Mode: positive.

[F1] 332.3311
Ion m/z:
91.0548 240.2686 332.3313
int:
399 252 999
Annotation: [M]+ of C23H42N: Benzyl-dimethyl-tetradecylammonium, CCCCCCCCCCCCCC[N+](C)(C)Cc1ccccc1, or an isomer much like it. Retention time: 10.0 min.
Possible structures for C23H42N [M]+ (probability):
- Benzyl-dimethyl-tetradecylammonium, CCCCCCCCCCCCCC[N+](C)(C)Cc1ccccc1 0.97
- other 0.03
Assigned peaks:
- 91.0548 = C7H7+
- 240.2686 = C16H34N+
- 332.3313 = precursor

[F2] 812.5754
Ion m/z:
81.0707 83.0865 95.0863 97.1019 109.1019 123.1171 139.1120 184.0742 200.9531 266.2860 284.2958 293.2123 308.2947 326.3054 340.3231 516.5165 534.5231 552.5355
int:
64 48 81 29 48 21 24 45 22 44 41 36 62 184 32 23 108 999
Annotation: By mass alone: 95.0863 C7H11+, 81.0707 C6H9+. Formula: undetermined. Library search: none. Retention time: 10.0 min.

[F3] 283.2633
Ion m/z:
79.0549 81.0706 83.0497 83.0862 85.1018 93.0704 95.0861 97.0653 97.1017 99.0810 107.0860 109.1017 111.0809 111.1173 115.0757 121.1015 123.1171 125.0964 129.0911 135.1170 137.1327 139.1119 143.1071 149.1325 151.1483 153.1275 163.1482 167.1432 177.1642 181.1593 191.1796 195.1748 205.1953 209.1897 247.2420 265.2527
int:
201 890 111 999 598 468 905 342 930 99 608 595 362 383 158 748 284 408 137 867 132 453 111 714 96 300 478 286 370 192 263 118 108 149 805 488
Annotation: Likely formula C18H34O2 ([M+H]+, ion C18H35O2+). Likely class: Fatty Acyls. Retention time: 10.0 min.
Assigned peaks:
- 79.0549 = C6H7+
- 81.0706 = C6H9+
- 83.0497 = C5H7O+
- 83.0862 = C6H11+
- 85.1018 = C6H13+
- 93.0704 = C7H9+
- 95.0861 = C7H11+
- 97.0653 = C6H9O+
- 97.1017 = C7H13+
- 99.0810 = C6H11O+
- 107.0860 = C8H11+
- 109.1017 = C8H13+
- 111.0809 = C7H11O+
- 111.1173 = C8H15+
- 115.0757 = C6H11O2+
- 121.1015 = C9H13+
- 123.1171 = C9H15+
- 125.0964 = C8H13O+
- 129.0911 = C7H13O2+
- 135.1170 = C10H15+
- 137.1327 = C10H17+
- 139.1119 = C9H15O+
- 143.1071 = C8H15O2+
- 149.1325 = C11H17+
- 151.1483 = C11H19+
- 153.1275 = C10H17O+
- 167.1432 = C11H19O+
- 181.1593 = C12H21O+
- 195.1748 = C13H23O+
- 205.1953 = C15H25+
- 209.1897 = C14H25O+
- 247.2420 = C18H31+
- 265.2527 = C18H33O+

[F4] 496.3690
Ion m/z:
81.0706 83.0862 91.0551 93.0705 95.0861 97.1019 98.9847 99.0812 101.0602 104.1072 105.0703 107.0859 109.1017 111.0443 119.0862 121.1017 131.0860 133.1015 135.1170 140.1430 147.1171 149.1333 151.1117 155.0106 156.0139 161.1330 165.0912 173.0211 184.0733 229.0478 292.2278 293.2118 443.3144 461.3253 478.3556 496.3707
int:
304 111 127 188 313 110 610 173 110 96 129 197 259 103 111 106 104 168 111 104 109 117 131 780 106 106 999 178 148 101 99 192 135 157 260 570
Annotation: By mass alone: 161.1330 C12H17+, 149.1333 C11H17+, 147.1171 C11H15+, 135.1170 C10H15+, 133.1015 C10H13+, 131.0860 C10H11+, 121.1017 C9H13+, 119.0862 C9H11+, 109.1017 C8H13+, 107.0859 C8H11+, 105.0703 C8H9+, 104.1072 C5H14NO+, 99.0812 C6H11O+, 97.1019 C7H13+, 95.0861 C7H11+, 93.0705 C7H9+, 91.0551 C7H7+, 83.0862 C6H11+, 81.0706 C6H9+. Formula: undetermined. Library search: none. Retention time: 10.0 min.

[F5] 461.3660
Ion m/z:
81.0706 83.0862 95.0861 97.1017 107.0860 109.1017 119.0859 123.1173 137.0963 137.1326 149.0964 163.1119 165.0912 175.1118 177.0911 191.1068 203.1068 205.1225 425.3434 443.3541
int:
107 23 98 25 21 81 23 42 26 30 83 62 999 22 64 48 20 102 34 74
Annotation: Tentatively 13'-carboxy-alpha-tocopherol, Cc1c(C)c2c(c(C)c1O)CCC(C)(CCCC(C)CCCC(C)CCCC(C)C(=O)O)O2 or a related isomer (C29H48O4, [M+H]+). Likely class: Prenol lipids. Retention time: 10.0 min.
Possible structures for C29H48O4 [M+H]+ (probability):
- 13'-carboxy-alpha-tocopherol, Cc1c(C)c2c(c(C)c1O)CCC(C)(CCCC(C)CCCC(C)CCCC(C)C(=O)O)O2 0.56
- other 0.44
Assigned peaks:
- 81.0706 = C6H9+
- 95.0861 = C7H11+
- 109.1017 = C8H13+
- 123.1173 = C9H15+
- 149.0964 = C10H13O+
- 163.1119 = C11H15O+
- 165.0912 = C10H13O2+
- 177.0911 = C11H13O2+
- 191.1068 = C12H15O2+
- 205.1225 = C13H17O2+
- 443.3541 = C29H47O3+

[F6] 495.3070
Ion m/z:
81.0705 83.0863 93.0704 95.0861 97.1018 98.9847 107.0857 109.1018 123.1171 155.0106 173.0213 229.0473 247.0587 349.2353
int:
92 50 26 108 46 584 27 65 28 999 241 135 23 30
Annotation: Likely formula C24H47O8P ([M+H]+, ion C24H48O8P+). Likely class: Glycerophospholipids. Retention time: 10.0 min.
Assigned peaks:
- 81.0705 = C6H9+
- 83.0863 = C6H11+
- 95.0861 = C7H11+
- 97.1018 = C7H13+
- 98.9847 = H4O4P+
- 109.1018 = C8H13+
- 155.0106 = C3H8O5P+
- 173.0213 = C3H10O6P+
- 229.0473 = C6H14O7P+

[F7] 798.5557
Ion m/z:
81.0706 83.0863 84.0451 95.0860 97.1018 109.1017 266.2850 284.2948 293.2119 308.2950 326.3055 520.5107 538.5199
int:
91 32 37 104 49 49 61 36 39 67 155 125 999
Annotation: By mass alone: 95.0860 C7H11+, 81.0706 C6H9+. Formula: undetermined. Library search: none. Retention time: 10.0 min.

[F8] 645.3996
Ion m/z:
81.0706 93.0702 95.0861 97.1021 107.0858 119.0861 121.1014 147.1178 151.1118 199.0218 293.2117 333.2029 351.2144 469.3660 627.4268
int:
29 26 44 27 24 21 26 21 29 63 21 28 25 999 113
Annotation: Ion formula probably C35H58NaO9+. A better scan would help confirm this. Retention time: 10.0 min.
Assigned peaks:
- 95.0861 = C7H11+
- 199.0218 = C6H8NaO6+
- 469.3660 = C29H50NaO3+

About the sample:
Species: Mus musculus
MS platform: Q Exactive
Run details: method: C18 reverse phase, positive ESI, Q Exactive; extract: methanol-water (4:1); material: feces; health: healthy
Dataset: Mouse dietary study - iron supplementation and depletion
